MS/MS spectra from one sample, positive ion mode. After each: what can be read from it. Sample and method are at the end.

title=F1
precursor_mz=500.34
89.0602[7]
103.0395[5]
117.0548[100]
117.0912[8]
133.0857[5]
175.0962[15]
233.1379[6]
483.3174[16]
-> Small ions: 117.0548 C5H9O3+, 103.0395 C4H7O3+, 89.0602 C4H9O2+. It comes off at 289 s.

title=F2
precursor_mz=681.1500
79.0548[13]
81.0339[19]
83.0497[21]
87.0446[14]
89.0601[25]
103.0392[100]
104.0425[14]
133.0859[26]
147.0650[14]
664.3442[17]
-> Small ions: 103.0392 C4H7O3+, 89.0601 C4H9O2+, 87.0446 C4H7O2+, 79.0548 C6H7+. It comes off at 283 s.

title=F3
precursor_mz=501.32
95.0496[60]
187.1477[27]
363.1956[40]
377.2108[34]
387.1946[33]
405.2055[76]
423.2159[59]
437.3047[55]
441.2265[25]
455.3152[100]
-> Unknown. It comes off at 293 s.

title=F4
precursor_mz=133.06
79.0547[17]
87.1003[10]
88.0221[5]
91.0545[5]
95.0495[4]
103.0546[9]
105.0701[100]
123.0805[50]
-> Unknown. It comes off at 282 s.

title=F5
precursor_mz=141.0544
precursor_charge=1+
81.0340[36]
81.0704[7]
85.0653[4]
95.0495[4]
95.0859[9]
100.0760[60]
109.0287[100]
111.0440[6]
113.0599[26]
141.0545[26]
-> Small ions: 81.0704 C6H9+. It comes off at 287 s.

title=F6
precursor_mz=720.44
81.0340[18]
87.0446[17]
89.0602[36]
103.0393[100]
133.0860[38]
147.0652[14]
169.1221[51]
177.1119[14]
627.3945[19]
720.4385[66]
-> Small ions: 103.0393 C4H7O3+, 89.0602 C4H9O2+, 87.0446 C4H7O2+. It comes off at 278 s.

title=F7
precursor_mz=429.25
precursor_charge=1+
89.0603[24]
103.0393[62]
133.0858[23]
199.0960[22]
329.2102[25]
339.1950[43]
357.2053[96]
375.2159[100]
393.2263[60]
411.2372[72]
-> Small ions: 103.0393 C4H7O3+, 89.0603 C4H9O2+. It comes off at 285 s.

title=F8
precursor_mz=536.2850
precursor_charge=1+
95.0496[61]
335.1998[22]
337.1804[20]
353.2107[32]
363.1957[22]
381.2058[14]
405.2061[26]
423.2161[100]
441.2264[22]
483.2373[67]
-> Unknown. It comes off at 287 s.

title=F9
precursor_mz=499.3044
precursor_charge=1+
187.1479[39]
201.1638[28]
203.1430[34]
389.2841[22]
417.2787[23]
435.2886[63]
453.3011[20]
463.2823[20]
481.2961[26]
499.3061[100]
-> No annotation. It comes off at 284 s.

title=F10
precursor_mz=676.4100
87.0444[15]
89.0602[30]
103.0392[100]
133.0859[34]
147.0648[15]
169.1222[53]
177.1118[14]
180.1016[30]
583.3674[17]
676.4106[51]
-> Small ions: 103.0392 C4H7O3+, 89.0602 C4H9O2+, 87.0444 C4H7O2+. It comes off at 275 s.

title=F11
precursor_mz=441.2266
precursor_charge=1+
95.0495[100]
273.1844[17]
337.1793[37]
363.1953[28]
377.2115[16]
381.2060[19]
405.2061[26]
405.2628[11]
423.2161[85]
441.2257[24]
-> No confident match or formula. It comes off at 286 s.

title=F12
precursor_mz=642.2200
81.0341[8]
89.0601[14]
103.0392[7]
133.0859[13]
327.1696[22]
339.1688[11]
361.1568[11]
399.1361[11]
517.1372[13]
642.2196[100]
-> Small ions: 103.0392 C4H7O3+, 89.0601 C4H9O2+, 81.0341 C5H5O+. It comes off at 283 s.

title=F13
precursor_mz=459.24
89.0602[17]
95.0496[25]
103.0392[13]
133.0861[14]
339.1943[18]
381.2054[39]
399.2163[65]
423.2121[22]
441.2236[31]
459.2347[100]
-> Small ions: 103.0392 C4H7O3+, 89.0602 C4H9O2+. It comes off at 294 s.

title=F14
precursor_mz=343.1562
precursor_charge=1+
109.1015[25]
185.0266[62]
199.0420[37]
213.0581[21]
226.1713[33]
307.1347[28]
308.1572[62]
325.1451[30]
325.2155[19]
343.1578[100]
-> Small ions: 109.1015 C8H13+. It comes off at 284 s.

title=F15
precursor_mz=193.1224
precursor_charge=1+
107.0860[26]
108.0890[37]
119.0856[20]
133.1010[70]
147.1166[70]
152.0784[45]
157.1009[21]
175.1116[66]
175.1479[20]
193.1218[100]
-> Small ions: 147.1166 C11H15+, 133.1010 C10H13+, 119.0856 C9H11+, 107.0860 C8H11+. It comes off at 280 s.

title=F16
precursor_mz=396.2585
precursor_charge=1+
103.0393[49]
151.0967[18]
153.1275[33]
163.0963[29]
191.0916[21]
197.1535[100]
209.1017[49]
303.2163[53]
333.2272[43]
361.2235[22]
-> Small ions: 103.0393 C4H7O3+. It comes off at 290 s.

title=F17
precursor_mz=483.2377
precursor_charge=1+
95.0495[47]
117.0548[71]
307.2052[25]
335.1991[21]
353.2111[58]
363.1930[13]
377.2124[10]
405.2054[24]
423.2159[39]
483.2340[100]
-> Small ions: 117.0548 C5H9O3+. It comes off at 288 s.

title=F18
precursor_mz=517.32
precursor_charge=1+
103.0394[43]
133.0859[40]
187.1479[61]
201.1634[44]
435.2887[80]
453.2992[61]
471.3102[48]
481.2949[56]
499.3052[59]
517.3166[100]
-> Small ions: 103.0394 C4H7O3+. It comes off at 282 s.

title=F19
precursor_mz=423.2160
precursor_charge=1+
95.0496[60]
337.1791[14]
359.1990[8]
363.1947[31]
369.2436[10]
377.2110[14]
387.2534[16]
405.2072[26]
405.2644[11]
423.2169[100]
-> Unassigned. It comes off at 287 s.

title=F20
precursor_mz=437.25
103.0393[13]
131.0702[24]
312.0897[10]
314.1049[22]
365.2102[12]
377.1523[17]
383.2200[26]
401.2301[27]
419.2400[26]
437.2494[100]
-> Small ions: 103.0393 C4H7O3+. It comes off at 290 s.

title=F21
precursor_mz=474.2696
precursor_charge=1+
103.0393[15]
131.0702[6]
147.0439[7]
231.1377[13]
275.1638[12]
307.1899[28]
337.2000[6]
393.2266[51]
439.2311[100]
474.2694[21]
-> Small ions: 103.0393 C4H7O3+. It comes off at 294 s.

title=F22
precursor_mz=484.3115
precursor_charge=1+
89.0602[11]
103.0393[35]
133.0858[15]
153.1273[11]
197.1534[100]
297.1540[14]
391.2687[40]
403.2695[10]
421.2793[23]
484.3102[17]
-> Small ions: 103.0393 C4H7O3+, 89.0602 C4H9O2+. It comes off at 293 s.

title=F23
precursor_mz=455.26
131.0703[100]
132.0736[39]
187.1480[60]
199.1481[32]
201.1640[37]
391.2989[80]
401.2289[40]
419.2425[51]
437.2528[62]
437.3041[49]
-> No annotation. It comes off at 289 s.

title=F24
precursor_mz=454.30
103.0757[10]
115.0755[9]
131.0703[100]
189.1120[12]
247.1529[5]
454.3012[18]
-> No annotation. It comes off at 289 s.

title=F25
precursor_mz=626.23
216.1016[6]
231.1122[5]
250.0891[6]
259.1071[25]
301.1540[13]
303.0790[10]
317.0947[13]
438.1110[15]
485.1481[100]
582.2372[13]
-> Not annotated. It comes off at 281 s.

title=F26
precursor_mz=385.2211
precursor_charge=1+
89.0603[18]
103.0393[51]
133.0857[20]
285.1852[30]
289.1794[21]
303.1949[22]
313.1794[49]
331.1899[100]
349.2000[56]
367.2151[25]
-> Small ions: 103.0393 C4H7O3+, 89.0603 C4H9O2+. It comes off at 293 s.

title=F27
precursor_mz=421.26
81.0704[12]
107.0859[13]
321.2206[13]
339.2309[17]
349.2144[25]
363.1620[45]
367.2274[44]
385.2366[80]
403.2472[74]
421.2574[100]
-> Small ions: 107.0859 C8H11+, 81.0704 C6H9+. It comes off at 296 s.

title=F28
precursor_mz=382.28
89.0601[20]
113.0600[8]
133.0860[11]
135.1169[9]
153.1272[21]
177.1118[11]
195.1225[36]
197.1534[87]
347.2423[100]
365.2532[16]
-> Small ions: 135.1169 C10H15+, 89.0601 C4H9O2+. It comes off at 285 s.

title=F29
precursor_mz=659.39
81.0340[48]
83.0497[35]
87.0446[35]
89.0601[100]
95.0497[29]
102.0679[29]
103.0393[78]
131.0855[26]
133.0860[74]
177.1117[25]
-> Small ions: 131.0855 C10H11+, 103.0393 C4H7O3+, 89.0601 C4H9O2+, 87.0446 C4H7O2+. It comes off at 278 s.

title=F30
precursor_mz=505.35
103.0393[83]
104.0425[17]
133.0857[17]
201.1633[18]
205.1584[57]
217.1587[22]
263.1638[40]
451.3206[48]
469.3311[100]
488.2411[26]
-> Small ions: 103.0393 C4H7O3+. It comes off at 281 s.

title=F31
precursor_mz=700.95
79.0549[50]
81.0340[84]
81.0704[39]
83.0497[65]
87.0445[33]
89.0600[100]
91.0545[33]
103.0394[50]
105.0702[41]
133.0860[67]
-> Small ions: 105.0702 C8H9+, 103.0394 C4H7O3+, 91.0545 C7H7+, 89.0600 C4H9O2+, 87.0445 C4H7O2+, 81.0704 C6H9+, 81.0340 C5H5O+, 79.0549 C6H7+. It comes off at 282 s.

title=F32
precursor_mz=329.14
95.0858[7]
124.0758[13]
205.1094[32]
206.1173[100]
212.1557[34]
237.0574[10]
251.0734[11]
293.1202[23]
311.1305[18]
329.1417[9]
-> Small ions: 95.0858 C7H11+. It comes off at 274 s.

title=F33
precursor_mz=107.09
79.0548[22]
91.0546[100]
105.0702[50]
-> Unknown. It comes off at 281 s.

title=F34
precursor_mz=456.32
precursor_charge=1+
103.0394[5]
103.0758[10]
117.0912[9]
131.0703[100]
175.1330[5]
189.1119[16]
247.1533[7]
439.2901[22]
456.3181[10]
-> Small ions: 103.0394 C4H7O3+. It comes off at 290 s.

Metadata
Source: Homo sapiens
Acquired on: Q Exactive
Method: Q Exactive
Material: feces
Data set: AMG SeedGrant
